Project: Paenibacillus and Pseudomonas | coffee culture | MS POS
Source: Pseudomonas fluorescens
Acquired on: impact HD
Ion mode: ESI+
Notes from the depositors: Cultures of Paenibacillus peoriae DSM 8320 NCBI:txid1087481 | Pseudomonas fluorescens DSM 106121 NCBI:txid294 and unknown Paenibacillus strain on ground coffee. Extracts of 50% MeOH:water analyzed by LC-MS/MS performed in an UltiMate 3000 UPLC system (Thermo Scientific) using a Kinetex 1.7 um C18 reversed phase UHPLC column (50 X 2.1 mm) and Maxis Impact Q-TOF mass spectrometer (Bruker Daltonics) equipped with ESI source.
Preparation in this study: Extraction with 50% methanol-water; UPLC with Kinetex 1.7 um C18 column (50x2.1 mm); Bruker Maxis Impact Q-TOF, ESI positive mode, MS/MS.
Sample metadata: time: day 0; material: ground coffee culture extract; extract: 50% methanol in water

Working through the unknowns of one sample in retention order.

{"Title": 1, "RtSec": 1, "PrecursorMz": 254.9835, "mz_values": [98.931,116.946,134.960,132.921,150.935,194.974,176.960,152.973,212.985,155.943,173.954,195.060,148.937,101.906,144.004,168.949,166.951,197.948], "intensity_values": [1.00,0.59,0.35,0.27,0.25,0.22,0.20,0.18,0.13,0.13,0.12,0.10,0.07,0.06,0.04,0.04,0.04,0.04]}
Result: Likely inorganic or metal-containing ion.

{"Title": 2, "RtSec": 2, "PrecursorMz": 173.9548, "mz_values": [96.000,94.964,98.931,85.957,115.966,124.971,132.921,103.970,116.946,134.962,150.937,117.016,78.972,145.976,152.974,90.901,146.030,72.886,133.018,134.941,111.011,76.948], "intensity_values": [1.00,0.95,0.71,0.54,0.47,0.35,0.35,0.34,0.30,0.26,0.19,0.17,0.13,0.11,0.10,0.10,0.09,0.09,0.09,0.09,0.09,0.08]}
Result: Likely inorganic or metal-containing ion.

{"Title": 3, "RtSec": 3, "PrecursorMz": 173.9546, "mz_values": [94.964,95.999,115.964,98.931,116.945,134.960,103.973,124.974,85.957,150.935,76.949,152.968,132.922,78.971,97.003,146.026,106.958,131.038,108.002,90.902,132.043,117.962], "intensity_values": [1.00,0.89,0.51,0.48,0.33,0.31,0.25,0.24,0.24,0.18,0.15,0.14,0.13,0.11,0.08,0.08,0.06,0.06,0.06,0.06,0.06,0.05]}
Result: Likely inorganic or metal-containing ion.

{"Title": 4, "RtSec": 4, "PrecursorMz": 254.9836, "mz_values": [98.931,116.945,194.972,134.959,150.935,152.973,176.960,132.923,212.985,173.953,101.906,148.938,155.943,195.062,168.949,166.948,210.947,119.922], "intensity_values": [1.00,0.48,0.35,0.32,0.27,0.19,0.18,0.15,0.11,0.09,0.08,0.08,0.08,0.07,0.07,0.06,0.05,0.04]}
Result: Likely inorganic or metal-containing ion.

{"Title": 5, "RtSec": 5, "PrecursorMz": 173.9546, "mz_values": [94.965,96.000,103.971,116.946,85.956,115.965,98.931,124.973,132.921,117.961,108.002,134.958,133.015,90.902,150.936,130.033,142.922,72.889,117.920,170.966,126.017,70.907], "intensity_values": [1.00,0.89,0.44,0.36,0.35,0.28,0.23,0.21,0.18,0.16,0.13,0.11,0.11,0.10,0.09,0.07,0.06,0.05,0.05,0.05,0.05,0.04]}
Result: Likely inorganic or metal-containing ion.

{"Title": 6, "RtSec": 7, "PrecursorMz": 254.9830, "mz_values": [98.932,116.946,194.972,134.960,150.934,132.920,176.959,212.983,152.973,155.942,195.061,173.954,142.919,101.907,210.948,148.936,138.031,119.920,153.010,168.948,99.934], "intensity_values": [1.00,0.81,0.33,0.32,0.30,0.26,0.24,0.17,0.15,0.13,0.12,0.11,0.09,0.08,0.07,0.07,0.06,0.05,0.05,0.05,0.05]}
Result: Likely inorganic or metal-containing ion.

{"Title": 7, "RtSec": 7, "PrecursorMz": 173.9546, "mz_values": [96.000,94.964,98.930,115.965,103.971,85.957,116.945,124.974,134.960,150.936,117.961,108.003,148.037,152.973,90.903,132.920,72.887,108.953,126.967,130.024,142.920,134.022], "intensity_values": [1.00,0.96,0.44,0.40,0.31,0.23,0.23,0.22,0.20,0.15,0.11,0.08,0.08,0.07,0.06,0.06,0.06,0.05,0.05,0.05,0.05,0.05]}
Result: Likely inorganic or metal-containing ion.

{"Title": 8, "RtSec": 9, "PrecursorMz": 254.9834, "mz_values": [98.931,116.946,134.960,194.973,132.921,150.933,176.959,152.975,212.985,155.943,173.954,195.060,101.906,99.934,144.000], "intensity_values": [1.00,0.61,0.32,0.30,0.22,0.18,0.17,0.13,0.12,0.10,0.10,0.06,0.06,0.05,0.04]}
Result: Likely inorganic or metal-containing ion.

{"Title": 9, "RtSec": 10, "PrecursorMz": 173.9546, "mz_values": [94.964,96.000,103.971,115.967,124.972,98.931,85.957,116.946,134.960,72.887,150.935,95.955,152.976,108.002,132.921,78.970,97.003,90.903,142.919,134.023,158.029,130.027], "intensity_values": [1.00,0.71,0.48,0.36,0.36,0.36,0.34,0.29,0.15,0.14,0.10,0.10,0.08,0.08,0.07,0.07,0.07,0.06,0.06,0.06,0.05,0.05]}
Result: Likely inorganic or metal-containing ion.

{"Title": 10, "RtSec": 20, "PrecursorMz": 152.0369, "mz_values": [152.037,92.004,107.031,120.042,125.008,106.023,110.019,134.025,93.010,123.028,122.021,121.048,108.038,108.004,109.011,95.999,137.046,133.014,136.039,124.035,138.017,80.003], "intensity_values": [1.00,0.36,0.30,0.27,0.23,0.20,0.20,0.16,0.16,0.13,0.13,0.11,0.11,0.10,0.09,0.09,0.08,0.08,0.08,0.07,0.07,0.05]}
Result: Losses from the precursor: H2O to 134.025.

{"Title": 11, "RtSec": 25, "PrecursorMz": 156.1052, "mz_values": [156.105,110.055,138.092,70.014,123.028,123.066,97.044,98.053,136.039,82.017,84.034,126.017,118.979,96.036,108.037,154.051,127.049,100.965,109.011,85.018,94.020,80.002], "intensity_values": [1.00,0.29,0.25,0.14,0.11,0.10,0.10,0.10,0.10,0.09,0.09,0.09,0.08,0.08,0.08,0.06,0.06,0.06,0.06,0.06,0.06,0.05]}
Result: No confident match or formula.

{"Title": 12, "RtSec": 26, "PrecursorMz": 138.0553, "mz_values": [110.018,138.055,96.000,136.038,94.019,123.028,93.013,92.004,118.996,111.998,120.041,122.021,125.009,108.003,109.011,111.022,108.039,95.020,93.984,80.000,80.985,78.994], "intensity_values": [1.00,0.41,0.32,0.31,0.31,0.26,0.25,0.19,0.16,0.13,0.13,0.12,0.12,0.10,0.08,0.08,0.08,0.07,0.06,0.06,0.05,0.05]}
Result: Ion formula probably C7H8NO2+. A better scan would help confirm this. Much of the strong signal is not assigned to this ion.

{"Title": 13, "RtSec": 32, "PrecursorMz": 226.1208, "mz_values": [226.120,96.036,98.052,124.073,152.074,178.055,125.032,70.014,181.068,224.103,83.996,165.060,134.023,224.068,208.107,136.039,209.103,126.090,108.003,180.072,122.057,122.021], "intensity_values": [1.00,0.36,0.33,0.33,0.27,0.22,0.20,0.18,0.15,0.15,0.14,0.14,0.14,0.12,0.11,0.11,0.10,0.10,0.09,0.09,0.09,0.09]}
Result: Ion formula probably C10H16N3O3+. Much of the strong signal is not assigned to this ion.

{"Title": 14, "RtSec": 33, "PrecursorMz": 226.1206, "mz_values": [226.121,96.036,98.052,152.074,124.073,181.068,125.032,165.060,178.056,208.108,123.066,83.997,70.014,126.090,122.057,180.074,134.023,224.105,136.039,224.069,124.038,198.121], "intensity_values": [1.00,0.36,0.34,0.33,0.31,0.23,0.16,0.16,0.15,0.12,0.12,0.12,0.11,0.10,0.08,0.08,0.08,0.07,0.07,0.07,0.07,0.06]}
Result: Losses from the precursor: H2O to 208.108.

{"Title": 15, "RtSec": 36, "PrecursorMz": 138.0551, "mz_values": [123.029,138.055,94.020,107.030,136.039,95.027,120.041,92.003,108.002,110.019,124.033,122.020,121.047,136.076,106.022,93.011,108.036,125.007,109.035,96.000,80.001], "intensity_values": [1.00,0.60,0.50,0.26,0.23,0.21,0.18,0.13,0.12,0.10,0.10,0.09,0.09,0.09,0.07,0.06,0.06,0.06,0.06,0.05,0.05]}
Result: Ion formula probably C7H8NO2+. Much of the strong signal is not assigned to this ion.
